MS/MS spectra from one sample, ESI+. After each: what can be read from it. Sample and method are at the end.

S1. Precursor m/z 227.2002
116.143;999 | 83.086;656 "C6H11+" | 191.179;521 "C14H23+" | 97.101;499 "C7H13+" | 95.086;465 "C7H11+" | 135.117;459 | 81.070;382 "C6H9+" | 109.101;341 "C8H13+" | 121.101;321 "C9H13+" | 227.200;296 "C14H27O2+ (precursor)" | 209.190;251 "C14H25O+" | 107.086;233 "C8H11+" | 93.070;226 "C7H9+" | 111.117;220 "C8H15+" | 149.132;205 "C11H17+" | 85.102;175 "C6H13+" | 139.111;160 "C9H15O+" | 97.065;159 "C6H9O+" | 111.081;155 "C7H11O+" | 125.096;154 "C8H13O+" | 153.127;116 "C10H17O+" | 123.117;107 | 192.182;106 | 99.081;72 "C6H11O+" | 136.120;71 | 79.055;69 "C6H7+" | 129.091;65 "C7H13O2+" | 115.076;64 "C6H11O2+"
ID: C14H27O2+; most likely C14H26O2 as [M+H]+. No structure assigned. Estimated probability 0.94. RT 429 s.
Ranked candidates: 0.11 delta-Tetradecalactone, CCCCCCCCCC1CCCC(=O)O1 as [M+H]+ | 0.07 gamma-Tetradecalactone, CCCCCCCCCCC1CCC(=O)O1 as [M+H]+ | 0.06 hydroxytetradecanoate, CCCCCCCCCCCC(O)CC(=O)O as [M+H-H2O]+ | 0.76 not listed

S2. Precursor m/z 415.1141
123.024;999 "C7H4FO+" | 415.114;435 "C26H17F2O3+ (precursor)" | 319.076;165 | 124.028;87 | 119.086;72 | 113.040;45 "C6H6FO+" | 320.080;41 | 95.086;35
ID: C26H17F2O3+; most likely C26H16F2O3 as [M+H]+. No structure assigned. Class: Benzene and substituted derivatives. Estimated probability 0.92. RT 430 s.
Ranked candidates for C26H16F2O3 [M+H]+: 0.30 O=C(c1ccc(F)cc1)c1ccc(Oc2ccc(C(=O)c3ccc(F)cc3)cc2)cc1 | 0.05 O=C(c1ccc(Oc2ccc(C(=O)c3ccccc3F)cc2)cc1)c1ccccc1F | 0.05 O=C(c1ccc(Oc2ccc(C(=O)c3cccc(F)c3)cc2)cc1)c1cccc(F)c1 | 0.05 O=C(c1ccc(F)cc1)c1ccccc1Oc1ccccc1C(=O)c1ccc(F)cc1 | 0.05 O=C(c1ccccc1F)c1ccccc1Oc1ccccc1C(=O)c1ccccc1F | 0.50 not listed

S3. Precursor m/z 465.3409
89.060;999 "C4H9O2+" | 133.086;439 "C6H13O3+" | 85.102;215 "C6H13+" | 177.112;94 "C8H17O4+" | 425.214;68 | 283.175;67 "C12H27O7+" | 447.346;55 | 90.063;50 | 97.102;37 | 134.089;33
ID: Ion formula probably C24H49O8+. Estimated probability 0.58. RT 432 s.

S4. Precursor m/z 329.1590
129.018;999 "C5H5O4+" | 171.014;741 | 157.013;458 "C6H5O5+" | 239.113;286 "C9H19O7+" | 139.002;256 | 185.081;220 "C9H13O4+" | 81.070;154 "C6H9+" | 83.086;151 "C6H11+" | 155.019;140 "C3H7O7+" | 95.086;130 "C7H11+" | 307.211;123 | 97.102;117 "C7H13+" | 109.101;105 "C8H13+" | 153.003;98 "C3H5O7+" | 111.117;66 "C8H15+" | 223.118;65 "C9H19O6+" | 130.022;64 | 95.016;57 | 111.008;51 "C5H3O3+" | 99.081;45 "C6H11O+" | 221.102;39 | 158.017;37 | 123.117;35 | 217.034;33 | 121.101;31 | 172.013;30
ID: Ion formula probably C16H25O7+. Estimated probability 0.79. RT 433 s.
Ranked candidates for C16H24O7 [M+H]+: 0.14 CC1(C)C2CCC1(C)C(OC(=O)CC(O)(CC(=O)O)C(=O)O)C2 | 0.03 CC(C)=CCCC(C)=CCOC(CC(=O)O)(CC(=O)O)C(=O)O | 0.83 not listed

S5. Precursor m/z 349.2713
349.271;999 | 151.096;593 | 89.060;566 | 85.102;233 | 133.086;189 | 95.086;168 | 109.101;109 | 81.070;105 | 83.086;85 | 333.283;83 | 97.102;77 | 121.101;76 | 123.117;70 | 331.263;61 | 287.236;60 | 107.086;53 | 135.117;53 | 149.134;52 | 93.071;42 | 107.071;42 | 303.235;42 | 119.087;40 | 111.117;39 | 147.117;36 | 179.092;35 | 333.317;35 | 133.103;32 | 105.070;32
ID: Small ions: 147.117 C11H15+, 135.117 C10H15+, 133.086 C6H13O3+, 121.101 C9H13+, 111.117 C8H15+, 109.101 C8H13+, 107.086 C8H11+, 107.071 C4H11O3+, 105.070 C8H9+, 97.102 C7H13+, 95.086 C7H11+, 89.060 C4H9O2+, 85.102 C6H13+, 83.086 C6H11+, 81.070 C6H9+. No formula scored well. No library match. RT 433 s.

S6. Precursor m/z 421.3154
89.060;999 "C4H9O2+" | 133.086;463 "C6H13O3+" | 85.102;217 "C6H13+" | 239.149;117 "C10H23O6+" | 177.112;71 "C8H17O4+" | 90.063;56 | 97.102;48 "C7H13+" | 151.096;39 | 107.071;38 | 83.086;36 | 134.089;31
ID: Ion formula probably C22H45O7+. Estimated probability 0.53. RT 434 s.
Ranked candidates for C22H44O7 [M+H]+: 0.07 CCCCCCCCCCOCCOCCOCCOCCOCCOC(C)=O | 0.04 2-decoxy-1,4,7,10,13,16-hexaoxacyclooctadecane, CCCCCCCCCCOC1COCCOCCOCCOCCOCCO1 | 0.04 CCCCCCCCC=COCCOCCOCCOCCOCCOCCO | 0.03 3,6,9,12,15-Pentaoxaheptacosanoicacid, CCCCCCCCCCCCOCCOCCOCCOCCOCC(=O)O | 0.82 not listed

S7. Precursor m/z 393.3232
89.060;999 | 133.086;453 | 195.122;363 "C8H19O5+" | 85.102;214 "C6H13+" | 349.295;155 "C19H41O5+" | 353.176;134 | 371.188;99 | 313.252;93 | 177.112;83 | 149.023;76 | 335.166;70 | 107.071;56 "C4H11O3+" | 239.149;53 "C10H23O6+" | 151.096;51 "C6H15O4+" | 97.102;46 "C7H13+" | 159.117;44 "C12H15+" | 150.027;41 | 90.063;37 | 83.086;33 | 85.065;31
ID: C21H45O6+; most likely C21H44O6 as [M+H]+. No structure assigned. Estimated probability 0.72. RT 435 s.
Ranked candidates for C21H44O6 [M+H]+: 0.34 2-[2-[2-[2-(2-undecoxyethoxy)ethoxy]ethoxy]ethoxy]ethanol, CCCCCCCCCCCOCCOCCOCCOCCOCCO | 0.05 CCCCCCC(C)CCCOCCOCCOCCOCCOCCO | 0.04 CCCCCCCC(C)CCOCCOCCOCCOCCOCCO | 0.57 not listed

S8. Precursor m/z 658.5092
89.060;999 "C4H9O2+" | 133.086;541 "C6H13O3+" | 177.112;178 "C8H17O4+" | 85.102;158 "C6H13+" | 343.221;85 | 87.045;83 "C4H7O2+" | 117.091;69 "C6H13O2+" | 447.346;46 | 90.063;44 | 344.224;41 | 97.101;40 | 134.089;39 | 271.263;33
ID: Tentatively C13-Alcohol-10-ethoxylate, CCCCCCCCCCCCCOCCOCCOCCOCCOCCOCCOCCOCCOCCOCCO or a related isomer (C33H68O11, [M+NH4]+). Class: Organooxygen compounds. Estimated probability 0.52. RT 436 s.
Ranked candidates for C33H68O11 [M+NH4]+: 0.38 C13-Alcohol-10-ethoxylate, CCCCCCCCCCCCCOCCOCCOCCOCCOCCOCCOCCOCCOCCOCCO | 0.04 CC(C)CCCCCCCCCCOCCOCCOCCOCCOCCOCCOCCOCCOCCOCCO | 0.58 not listed

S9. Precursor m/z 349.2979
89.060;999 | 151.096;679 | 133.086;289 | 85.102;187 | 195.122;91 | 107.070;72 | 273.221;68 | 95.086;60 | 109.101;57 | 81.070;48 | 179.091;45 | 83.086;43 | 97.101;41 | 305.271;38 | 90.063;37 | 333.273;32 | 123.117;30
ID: Small ions: 109.101 C8H13+, 107.070 C4H11O3+, 95.086 C7H11+, 89.060 C4H9O2+, 85.102 C6H13+. No formula scored well. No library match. RT 439 s.

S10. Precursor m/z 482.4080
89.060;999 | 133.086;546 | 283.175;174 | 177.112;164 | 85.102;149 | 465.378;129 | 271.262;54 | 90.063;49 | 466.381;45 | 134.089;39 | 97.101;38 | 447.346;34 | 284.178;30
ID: Small ions: 133.086 C6H13O3+, 89.060 C4H9O2+, 85.102 C6H13+. No formula scored well. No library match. RT 442 s.

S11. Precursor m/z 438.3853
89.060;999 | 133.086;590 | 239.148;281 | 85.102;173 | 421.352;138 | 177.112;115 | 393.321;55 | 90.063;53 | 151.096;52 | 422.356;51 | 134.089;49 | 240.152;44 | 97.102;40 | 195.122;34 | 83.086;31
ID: Small ions: 133.086 C6H13O3+, 89.060 C4H9O2+, 85.102 C6H13+. No formula scored well. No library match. RT 444 s.

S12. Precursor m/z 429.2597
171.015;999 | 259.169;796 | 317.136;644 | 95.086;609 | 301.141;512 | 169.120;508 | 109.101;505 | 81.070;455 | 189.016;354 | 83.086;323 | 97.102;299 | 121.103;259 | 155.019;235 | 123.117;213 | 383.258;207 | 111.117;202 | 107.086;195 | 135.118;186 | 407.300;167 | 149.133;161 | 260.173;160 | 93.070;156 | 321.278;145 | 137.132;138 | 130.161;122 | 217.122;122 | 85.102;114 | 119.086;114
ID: Small ions: 149.133 C11H17+, 137.132 C10H17+, 111.117 C8H15+, 109.101 C8H13+, 107.086 C8H11+, 97.102 C7H13+, 95.086 C7H11+, 93.070 C7H9+, 83.086 C6H11+, 81.070 C6H9+. No formula scored well. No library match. RT 445 s.

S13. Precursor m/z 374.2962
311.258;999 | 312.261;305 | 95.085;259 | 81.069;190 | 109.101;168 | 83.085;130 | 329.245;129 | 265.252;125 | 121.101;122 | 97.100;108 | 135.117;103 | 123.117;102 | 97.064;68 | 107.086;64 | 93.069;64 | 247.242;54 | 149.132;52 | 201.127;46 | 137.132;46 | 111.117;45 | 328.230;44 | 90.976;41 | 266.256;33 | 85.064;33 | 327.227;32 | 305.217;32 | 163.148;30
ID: Small ions: 149.132 C11H17+, 135.117 C10H15+, 121.101 C9H13+, 109.101 C8H13+, 107.086 C8H11+. No formula scored well. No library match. RT 446 s.

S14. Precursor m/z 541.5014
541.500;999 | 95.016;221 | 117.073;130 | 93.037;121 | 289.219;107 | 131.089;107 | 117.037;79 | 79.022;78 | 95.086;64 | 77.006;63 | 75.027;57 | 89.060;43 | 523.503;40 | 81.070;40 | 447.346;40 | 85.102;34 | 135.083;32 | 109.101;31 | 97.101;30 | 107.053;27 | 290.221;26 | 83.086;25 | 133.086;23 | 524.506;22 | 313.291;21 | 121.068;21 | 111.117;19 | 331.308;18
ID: Small ions: 111.117 C8H15+, 109.101 C8H13+, 97.101 C7H13+, 95.086 C7H11+, 89.060 C4H9O2+, 85.102 C6H13+, 83.086 C6H11+, 81.070 C6H9+. No formula scored well. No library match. RT 448 s.

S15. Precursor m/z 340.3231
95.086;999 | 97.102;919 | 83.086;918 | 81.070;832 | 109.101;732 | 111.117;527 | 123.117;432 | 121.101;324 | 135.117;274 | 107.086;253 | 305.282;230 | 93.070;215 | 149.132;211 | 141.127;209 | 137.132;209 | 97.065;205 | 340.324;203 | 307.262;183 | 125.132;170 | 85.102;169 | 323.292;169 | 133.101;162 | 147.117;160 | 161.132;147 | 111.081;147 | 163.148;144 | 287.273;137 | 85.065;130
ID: Small ions: 137.132 C10H17+, 135.117 C10H15+, 133.101 C10H13+, 125.132 C9H17+, 121.101 C9H13+, 111.117 C8H15+, 111.081 C7H11O+, 109.101 C8H13+, 107.086 C8H11+, 97.102 C7H13+, 97.065 C6H9O+, 95.086 C7H11+, 93.070 C7H9+, 85.102 C6H13+, 85.065 C5H9O+, 83.086 C6H11+, 81.070 C6H9+. No formula scored well. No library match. RT 448 s.

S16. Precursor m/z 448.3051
201.127;999 "C14H17O+" | 319.154;558 "C18H23O5+" | 375.216;491 "C22H31O5+" | 145.065;359 "C10H9O+" | 301.143;224 | 273.148;208 "C17H21O3+" | 202.130;173 | 257.189;165 "C18H25O+" | 376.219;142 | 320.157;130 | 283.132;99 | 329.210;98 "C21H29O3+" | 369.297;60 | 302.146;55 | 357.205;53 | 203.144;50 "C14H19O+" | 274.151;45 | 146.068;43 | 145.086;40 | 173.096;37 | 217.086;34 | 147.080;34 | 255.137;34 | 258.193;34
ID: C26H42NO5+; most likely C26H38O5 as [M+NH4]+. No structure assigned. This scan alone may not settle the call. Estimated probability 0.72. RT 449 s.

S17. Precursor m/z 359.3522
83.086;999 "C6H11+" | 97.102;664 "C7H13+" | 111.117;470 "C8H15+" | 95.086;375 "C7H11+" | 81.070;300 "C6H9+" | 109.101;268 "C8H13+" | 251.237;203 | 255.232;165 | 123.117;139 | 121.101;118 "C9H13+" | 97.065;101 "C6H9O+" | 85.102;97 "C6H13+" | 101.096;88 "C6H13O+" | 84.089;86 | 137.132;86 "C10H17+" | 135.117;82 "C10H15+" | 125.132;80 "C9H17+" | 329.213;71 | 107.086;70 "C8H11+" | 297.244;70 | 123.092;67 | 98.105;63 | 129.127;58 "C8H17O+" | 151.148;56 "C11H19+" | 112.120;52 | 93.070;51 "C7H9+" | 85.065;47 "C5H9O+" | 119.086;47
ID: C22H47O3+; most likely C22H46O3 as [M+H]+. No structure assigned. Estimated probability 0.88. RT 450 s.

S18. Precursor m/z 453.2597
453.260;999 "C26H38NaO5+ (precursor)" | 89.060;76 | 133.086;49 | 95.086;43 "C7H11+" | 81.070;32 "C6H9+" | 130.159;30 | 109.101;29 "C8H13+" | 339.220;27 | 85.102;26 "C6H13+" | 149.023;22 "C8H5O3+" | 447.346;21 | 121.101;20 "C9H13+" | 83.086;20 "C6H11+" | 97.101;19 "C7H13+" | 123.117;18 | 135.117;16 "C10H15+" | 107.086;15 "C8H11+" | 93.070;14 "C7H9+" | 409.277;12 | 143.072;12 | 149.134;12 | 177.114;11 | 419.321;11 | 401.311;11 | 385.270;11 | 113.061;11 | 367.258;11 | 119.087;11
ID: Ion formula probably C26H38NaO5+. Another ion of the same compound would help confirm this. Estimated probability 0.64. RT 450 s.

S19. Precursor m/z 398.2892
227.127;999 "C12H19O4+" | 85.102;939 "C6H13+" | 95.086;839 "C7H11+" | 121.065;824 "C8H9O+" | 81.070;647 "C6H9+" | 109.101;602 "C8H13+" | 165.091;594 "C10H13O2+" | 255.122;420 "C13H19O5+" | 83.086;417 "C6H11+" | 123.117;404 | 97.102;328 "C7H13+" | 135.117;285 "C10H15+" | 93.070;273 "C7H9+" | 89.060;252 | 121.101;246 "C9H13+" | 107.086;242 "C8H11+" | 137.132;198 "C10H17+" | 97.065;193 "C6H9O+" | 228.131;175 | 363.328;175 | 119.086;170 "C9H11+" | 149.132;161 "C11H17+" | 111.117;158 "C8H15+" | 335.294;152 | 353.244;147 | 133.101;141 "C10H13+" | 133.086;141 | 99.081;130 "C6H11O+"
ID: Ion formula probably C22H40NO5+. Estimated probability 0.89. RT 451 s.

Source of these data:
Mass spectrometer: Q Exactive
Preparation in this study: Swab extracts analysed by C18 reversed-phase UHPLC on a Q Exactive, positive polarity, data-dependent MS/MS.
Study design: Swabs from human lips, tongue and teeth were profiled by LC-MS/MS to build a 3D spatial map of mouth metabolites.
Run type: standard
Method: C18 RP-UHPLC, Q Exactive, positive mode
Data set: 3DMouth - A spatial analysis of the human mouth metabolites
